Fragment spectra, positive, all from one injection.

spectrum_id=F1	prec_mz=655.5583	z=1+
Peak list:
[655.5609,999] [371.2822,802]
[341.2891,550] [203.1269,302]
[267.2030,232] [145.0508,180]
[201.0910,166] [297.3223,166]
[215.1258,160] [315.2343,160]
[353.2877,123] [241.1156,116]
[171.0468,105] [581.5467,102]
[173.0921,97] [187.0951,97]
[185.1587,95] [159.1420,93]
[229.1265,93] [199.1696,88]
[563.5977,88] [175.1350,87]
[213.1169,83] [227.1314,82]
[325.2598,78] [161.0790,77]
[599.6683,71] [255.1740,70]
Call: Ion formula C43H75O4+; adduct and structure open. This scan alone may not settle the call. Much of the strong signal is not assigned to this ion. tR 3500 s.

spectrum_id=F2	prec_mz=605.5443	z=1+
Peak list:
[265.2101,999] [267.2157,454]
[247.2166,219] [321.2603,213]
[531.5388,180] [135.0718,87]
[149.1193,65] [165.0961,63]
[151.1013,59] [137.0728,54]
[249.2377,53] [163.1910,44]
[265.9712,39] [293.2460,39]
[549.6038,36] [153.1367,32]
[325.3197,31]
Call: Ion formula C39H73O4+; adduct and structure open. This scan alone may not settle the call. tR 3504 s.

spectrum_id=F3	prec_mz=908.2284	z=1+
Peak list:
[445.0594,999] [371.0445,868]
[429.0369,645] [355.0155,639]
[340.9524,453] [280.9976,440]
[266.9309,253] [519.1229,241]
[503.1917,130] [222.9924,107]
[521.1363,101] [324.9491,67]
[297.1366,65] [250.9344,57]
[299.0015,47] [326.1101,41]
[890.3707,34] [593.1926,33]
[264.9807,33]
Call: Likely siloxane background ion. This scan alone may not settle the call. (p = 0.93). tR 3504 s.

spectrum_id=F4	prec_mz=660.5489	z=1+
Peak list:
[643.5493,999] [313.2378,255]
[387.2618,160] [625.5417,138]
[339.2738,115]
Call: Ion formula probably C41H74NO5+. This scan alone may not settle the call. (p = 0.63). tR 3506 s.
Assigned peaks: 643.5493: C41H73NO4+• | 313.2378: C21H31NO+•

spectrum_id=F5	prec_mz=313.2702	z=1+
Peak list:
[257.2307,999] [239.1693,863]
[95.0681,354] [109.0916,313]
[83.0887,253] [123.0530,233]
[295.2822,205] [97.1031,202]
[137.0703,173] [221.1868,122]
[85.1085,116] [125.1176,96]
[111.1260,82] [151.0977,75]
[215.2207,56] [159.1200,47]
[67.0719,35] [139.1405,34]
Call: Ion formula C19H37O3+; adduct and structure open. This scan alone may not settle the call. Much of the strong signal is not assigned to this ion. tR 3507 s.

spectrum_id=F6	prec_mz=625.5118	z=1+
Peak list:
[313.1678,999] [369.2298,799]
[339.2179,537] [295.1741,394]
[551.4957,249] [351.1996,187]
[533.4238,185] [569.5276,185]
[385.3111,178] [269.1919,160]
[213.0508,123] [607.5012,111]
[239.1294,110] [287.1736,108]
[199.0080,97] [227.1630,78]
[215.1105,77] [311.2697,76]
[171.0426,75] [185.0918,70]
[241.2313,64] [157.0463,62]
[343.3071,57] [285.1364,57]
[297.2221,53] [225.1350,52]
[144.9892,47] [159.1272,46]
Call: Ion formula C41H69O4+; adduct and structure open. This scan alone may not settle the call. Much of the strong signal is not assigned to this ion. tR 3507 s.

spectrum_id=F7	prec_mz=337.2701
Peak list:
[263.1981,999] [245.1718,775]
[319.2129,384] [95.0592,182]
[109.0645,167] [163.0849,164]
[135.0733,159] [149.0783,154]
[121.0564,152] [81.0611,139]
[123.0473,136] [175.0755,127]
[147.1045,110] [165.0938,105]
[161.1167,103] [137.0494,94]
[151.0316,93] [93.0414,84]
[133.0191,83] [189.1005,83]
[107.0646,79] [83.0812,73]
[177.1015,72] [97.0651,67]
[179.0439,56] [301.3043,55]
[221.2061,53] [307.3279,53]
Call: Ion formula probably C21H37O3+. This scan alone may not settle the call. Much of the strong signal is not assigned to this ion. tR 3508 s.

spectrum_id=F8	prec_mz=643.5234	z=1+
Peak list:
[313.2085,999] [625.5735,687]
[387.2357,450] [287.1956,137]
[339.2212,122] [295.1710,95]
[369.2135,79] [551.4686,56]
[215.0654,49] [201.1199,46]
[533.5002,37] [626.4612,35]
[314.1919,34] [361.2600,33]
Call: Ion formula C41H71O5+; adduct and structure open. This scan alone may not settle the call. Much of the strong signal is not assigned to this ion. tR 3509 s.

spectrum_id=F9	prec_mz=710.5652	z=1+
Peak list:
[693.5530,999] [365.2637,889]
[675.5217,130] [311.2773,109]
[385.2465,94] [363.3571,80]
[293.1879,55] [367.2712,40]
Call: Ion formula probably C45H76NO5+. This ion alone may not settle the call. Much of the strong signal is not assigned to this ion. tR 3509 s.

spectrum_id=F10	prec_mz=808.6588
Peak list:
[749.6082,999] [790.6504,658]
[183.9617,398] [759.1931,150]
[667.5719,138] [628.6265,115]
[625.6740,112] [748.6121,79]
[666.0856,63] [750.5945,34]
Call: Ion formula probably C48H90NO8+. This scan alone may not settle the call. tR 3509 s.

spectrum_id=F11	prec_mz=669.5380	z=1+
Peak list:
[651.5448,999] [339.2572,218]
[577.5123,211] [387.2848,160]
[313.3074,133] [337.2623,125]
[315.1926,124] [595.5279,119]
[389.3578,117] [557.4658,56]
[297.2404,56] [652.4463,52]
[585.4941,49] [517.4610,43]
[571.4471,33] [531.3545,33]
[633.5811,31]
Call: Ion formula C43H73O5+; adduct and structure open. This scan alone may not settle the call. Much of the strong signal is not assigned to this ion. tR 3510 s.

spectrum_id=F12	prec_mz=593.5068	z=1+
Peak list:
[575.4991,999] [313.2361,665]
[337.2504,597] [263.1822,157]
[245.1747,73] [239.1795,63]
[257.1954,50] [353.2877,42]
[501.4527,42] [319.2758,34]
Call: Ion formula probably C37H69O5+. tR 3512 s.
Assigned peaks: 575.4991: C37H67O4+ (H2O lost) | 313.2361: C18H33O4+

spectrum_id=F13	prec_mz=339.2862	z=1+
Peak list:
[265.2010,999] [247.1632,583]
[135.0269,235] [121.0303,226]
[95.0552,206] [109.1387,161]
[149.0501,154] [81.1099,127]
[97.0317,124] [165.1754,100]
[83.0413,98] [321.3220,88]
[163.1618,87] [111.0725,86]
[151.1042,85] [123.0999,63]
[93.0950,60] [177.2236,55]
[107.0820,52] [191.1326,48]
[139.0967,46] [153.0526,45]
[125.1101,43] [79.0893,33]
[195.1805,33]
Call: Ion formula C21H39O3+; adduct and structure open. This scan alone may not settle the call. Much of the strong signal is not assigned to this ion. tR 3515 s.

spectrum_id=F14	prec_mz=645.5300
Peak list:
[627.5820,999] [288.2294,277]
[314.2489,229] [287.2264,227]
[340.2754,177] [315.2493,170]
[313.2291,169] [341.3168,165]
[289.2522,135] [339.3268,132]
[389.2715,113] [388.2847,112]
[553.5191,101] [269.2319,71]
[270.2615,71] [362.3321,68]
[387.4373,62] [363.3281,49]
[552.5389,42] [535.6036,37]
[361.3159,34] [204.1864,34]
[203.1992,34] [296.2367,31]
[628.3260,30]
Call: Ion formula probably C41H71O5+. What was isolated is the M+2 isotope of that ion. tR 3516 s.

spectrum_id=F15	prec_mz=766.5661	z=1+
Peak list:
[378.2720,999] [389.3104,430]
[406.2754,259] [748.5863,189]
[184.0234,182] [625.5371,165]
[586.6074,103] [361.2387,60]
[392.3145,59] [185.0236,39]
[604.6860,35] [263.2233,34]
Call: Ion formula probably C44H81NO7P+. Much of the strong signal is not assigned to this ion. tR 3518 s.

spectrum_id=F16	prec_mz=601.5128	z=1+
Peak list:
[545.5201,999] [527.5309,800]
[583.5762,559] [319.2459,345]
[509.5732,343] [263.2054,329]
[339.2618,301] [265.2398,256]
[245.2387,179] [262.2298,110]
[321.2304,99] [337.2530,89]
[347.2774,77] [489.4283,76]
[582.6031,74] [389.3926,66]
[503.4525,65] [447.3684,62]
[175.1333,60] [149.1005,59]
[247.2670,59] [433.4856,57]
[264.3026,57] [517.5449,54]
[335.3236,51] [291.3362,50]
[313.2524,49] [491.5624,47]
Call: Ion formula probably C39H69O4+. This scan alone may not settle the call. Much of the strong signal is not assigned to this ion. tR 3522 s.

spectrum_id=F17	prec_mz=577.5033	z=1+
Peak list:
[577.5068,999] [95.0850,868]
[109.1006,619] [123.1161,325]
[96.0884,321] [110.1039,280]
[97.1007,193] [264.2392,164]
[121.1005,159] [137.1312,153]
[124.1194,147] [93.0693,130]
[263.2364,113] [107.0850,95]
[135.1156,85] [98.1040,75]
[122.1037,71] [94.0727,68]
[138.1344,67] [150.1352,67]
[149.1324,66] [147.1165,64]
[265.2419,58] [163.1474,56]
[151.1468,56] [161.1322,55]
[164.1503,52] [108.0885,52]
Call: Candidate ion formulas, none certain: C39H65N2O+ (score 0.09, explains 58%). Low-mass fragments fit 163.1474 C12H19+, 151.1468 C11H19+, 147.1165 C11H15+, 137.1312 C10H17+, 135.1156 C10H15+, 123.1161 C9H15+, 121.1005 C9H13+, 109.1006 C8H13+, 107.0850 C8H11+, 97.1007 C7H13+, 95.0850 C7H11+, 93.0693 C7H9+. tR 3522 s.

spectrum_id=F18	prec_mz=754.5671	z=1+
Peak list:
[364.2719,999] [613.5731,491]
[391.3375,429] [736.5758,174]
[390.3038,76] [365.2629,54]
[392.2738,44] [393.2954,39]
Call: Ion formula C43H81NO7P+; adduct and structure open. This scan alone may not settle the call. tR 3525 s.

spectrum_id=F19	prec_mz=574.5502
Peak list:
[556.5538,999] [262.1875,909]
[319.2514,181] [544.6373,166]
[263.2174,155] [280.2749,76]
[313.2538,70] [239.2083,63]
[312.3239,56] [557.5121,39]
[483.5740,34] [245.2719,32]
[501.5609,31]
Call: Ion formula C38H72NO2+; adduct and structure open. This scan alone may not settle the call. Much of the strong signal is not assigned to this ion. tR 3525 s.

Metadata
Organism or sample type: Mus musculus
Run details: material: lung; strain: C57BL/6J; method: LC-MS/MS lipidomics, HSS T3 column, Velos Orbitrap, positive mode
Study: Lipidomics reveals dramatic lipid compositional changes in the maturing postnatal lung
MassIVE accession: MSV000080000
